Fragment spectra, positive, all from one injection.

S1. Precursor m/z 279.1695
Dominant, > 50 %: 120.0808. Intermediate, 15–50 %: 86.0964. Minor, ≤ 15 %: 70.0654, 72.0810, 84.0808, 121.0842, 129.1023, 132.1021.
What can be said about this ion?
[M+H]+ of C15H22N2O3; a weak lead is H-Leu-Phe-OH, CC(C)CC(N)C(=O)NC(Cc1ccccc1)C(=O)O or something close to it. Likely class: Carboxylic acids and derivatives. Retention time: 129 s.
Assigned peaks: m/z 70.0654 C4H8N+; m/z 72.0810 C4H10N+; m/z 84.0808 C5H10N+ (C10H13NO3 lost); m/z 86.0964 C5H12N+ (C10H11NO3 lost); m/z 120.0808 C8H10N+ (C7H13NO3 lost); m/z 129.1023 C6H13N2O+ (C9H10O2 lost); m/z 132.1021 C6H14NO2+ (C9H9NO lost)
Structure candidates for C15H22N2O3 [M+H]+, most likely first: 31% H-Leu-Phe-OH, CC(C)CC(N)C(=O)NC(Cc1ccccc1)C(=O)O; 11% Phenylalanylisoleucine, CCC(C)C(NC(=O)C(N)Cc1ccccc1)C(=O)O; 8% H-Ile-Phe, CCC(C)C(N)C(=O)NC(Cc1ccccc1)C(=O)O; 3% H-Phe-Leu-OH, CC(C)CC(NC(=O)C(N)Cc1ccccc1)C(=O)O; 47% something else

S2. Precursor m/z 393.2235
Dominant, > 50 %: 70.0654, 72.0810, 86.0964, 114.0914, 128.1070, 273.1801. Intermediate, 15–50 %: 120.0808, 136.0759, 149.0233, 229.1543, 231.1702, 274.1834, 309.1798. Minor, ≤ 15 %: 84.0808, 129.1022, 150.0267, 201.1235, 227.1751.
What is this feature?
Ion C17H33N2O8+, likely [M+H]+ of C17H32N2O8; structure open. Retention time: 137 s.
Assigned peaks: m/z 70.0654 C4H8N+; m/z 72.0810 C4H10N+; m/z 84.0808 C5H10N+; m/z 86.0964 C5H12N+; m/z 114.0914 C6H12NO+; m/z 120.0808 C8H10N+; m/z 128.1070 C7H14NO+; m/z 129.1022 C6H13N2O+; m/z 136.0759 C8H10NO+; m/z 149.0233 C8H5O3+; m/z 201.1235 C9H17N2O3+ (C8H16O5 lost); m/z 227.1751 C12H23N2O2+ (C5H10O6 lost); m/z 229.1543 C11H21N2O3+ (C6H12O5 lost); m/z 231.1702 C11H23N2O3+ (C6H10O5 lost); m/z 273.1801 C13H25N2O4+ (C4H8O4 lost); m/z 309.1798 C16H25N2O4+ (CH8O4 lost)

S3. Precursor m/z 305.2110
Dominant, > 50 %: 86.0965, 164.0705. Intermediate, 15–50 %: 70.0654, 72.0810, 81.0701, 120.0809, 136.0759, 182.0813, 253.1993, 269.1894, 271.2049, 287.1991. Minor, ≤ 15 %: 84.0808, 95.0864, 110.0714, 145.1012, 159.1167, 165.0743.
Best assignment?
Losses from the precursor: H2O to 287.1991, 2 H2O to 269.1894. By mass alone: 159.1167 C12H15+, 145.1012 C11H13+, 95.0864 C7H11+, 86.0965 C5H12N+, 84.0808 C5H10N+, 81.0701 C6H9+, 72.0810 C4H10N+, 70.0654 C4H8N+. Often a marker: 86.0965 (leucine or isoleucine immonium), 70.0654 (proline immonium); isomers are possible. No formula scored well. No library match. Retention time: 146 s.

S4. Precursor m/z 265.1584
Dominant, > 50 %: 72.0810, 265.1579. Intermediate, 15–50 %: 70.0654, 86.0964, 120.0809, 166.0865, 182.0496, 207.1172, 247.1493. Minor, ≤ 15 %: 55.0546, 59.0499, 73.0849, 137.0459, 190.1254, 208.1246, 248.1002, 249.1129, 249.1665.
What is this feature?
Losses from the precursor: H2O to 247.1493. By mass alone: 86.0964 C5H12N+, 72.0810 C4H10N+, 70.0654 C4H8N+, 59.0499 C3H7O+, 55.0546 C4H7+. Often a marker: 86.0964 (leucine or isoleucine immonium), 70.0654 (proline immonium); isomers are possible. No formula scored well. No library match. Retention time: 153 s.

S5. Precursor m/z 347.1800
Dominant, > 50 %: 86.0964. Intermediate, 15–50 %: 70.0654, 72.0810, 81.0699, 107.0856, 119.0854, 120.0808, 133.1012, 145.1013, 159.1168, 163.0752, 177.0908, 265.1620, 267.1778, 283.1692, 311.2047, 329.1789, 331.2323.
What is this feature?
Losses from the precursor: HCl to 311.2047. By mass alone: 159.1168 C12H15+, 145.1013 C11H13+, 133.1012 C10H13+, 120.0808 C8H10N+, 119.0854 C9H11+, 107.0856 C8H11+, 86.0964 C5H12N+, 81.0699 C6H9+, 72.0810 C4H10N+, 70.0654 C4H8N+. Often a marker: 120.0808 (phenylalanine immonium), 86.0964 (leucine or isoleucine immonium), 70.0654 (proline immonium); isomers are possible. No formula scored well. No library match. Retention time: 154 s.

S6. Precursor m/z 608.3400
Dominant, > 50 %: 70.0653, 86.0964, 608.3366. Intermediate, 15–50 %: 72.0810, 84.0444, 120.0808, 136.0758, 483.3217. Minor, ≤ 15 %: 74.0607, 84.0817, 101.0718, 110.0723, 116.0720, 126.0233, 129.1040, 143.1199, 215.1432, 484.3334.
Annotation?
By mass alone: 120.0808 C8H10N+, 101.0718 C4H9N2O+, 86.0964 C5H12N+, 84.0817 C5H10N+, 84.0444 C4H6NO+, 74.0607 C3H8NO+, 72.0810 C4H10N+, 70.0653 C4H8N+. Often a marker: 120.0808 (phenylalanine immonium), 86.0964 (leucine or isoleucine immonium), 84.0817 (lysine or pipecolate immonium); isomers are possible. No formula scored well. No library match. Retention time: 158 s.

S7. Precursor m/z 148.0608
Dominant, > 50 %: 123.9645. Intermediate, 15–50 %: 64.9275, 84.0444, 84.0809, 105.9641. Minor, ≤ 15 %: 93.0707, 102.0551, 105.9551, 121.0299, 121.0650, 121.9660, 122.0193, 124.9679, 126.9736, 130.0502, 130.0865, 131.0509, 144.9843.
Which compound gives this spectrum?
Ion formula C5H10NO4+; adduct and structure open. Much of the strong signal is not assigned to this ion. Retention time: 159 s.

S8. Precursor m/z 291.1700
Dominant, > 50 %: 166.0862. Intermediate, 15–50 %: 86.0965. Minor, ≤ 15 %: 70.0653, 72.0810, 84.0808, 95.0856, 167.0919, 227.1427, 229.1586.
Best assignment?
Formula candidates: C16H23N2O3+ 0.53. If right, neutral C16H22N2O3, [M+H]+. Under C16H23N2O3+: peaks explained: 166.0862 C9H12NO2+, 95.0856 C7H11+, 86.0965 C5H12N+, 84.0808 C5H10N+, 72.0810 C4H10N+, 70.0653 C4H8N+. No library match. Retention time: 159 s.

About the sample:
Sample origin: Mus musculus
Acquired on: Q Exactive
Run details: material: feces; health: healthy; treatment: air (control); genotype: Ldlr knockout; medium: high-fat diet; method: RPLC positive mode Q Exactive; time: age 13.5 weeks
Dataset: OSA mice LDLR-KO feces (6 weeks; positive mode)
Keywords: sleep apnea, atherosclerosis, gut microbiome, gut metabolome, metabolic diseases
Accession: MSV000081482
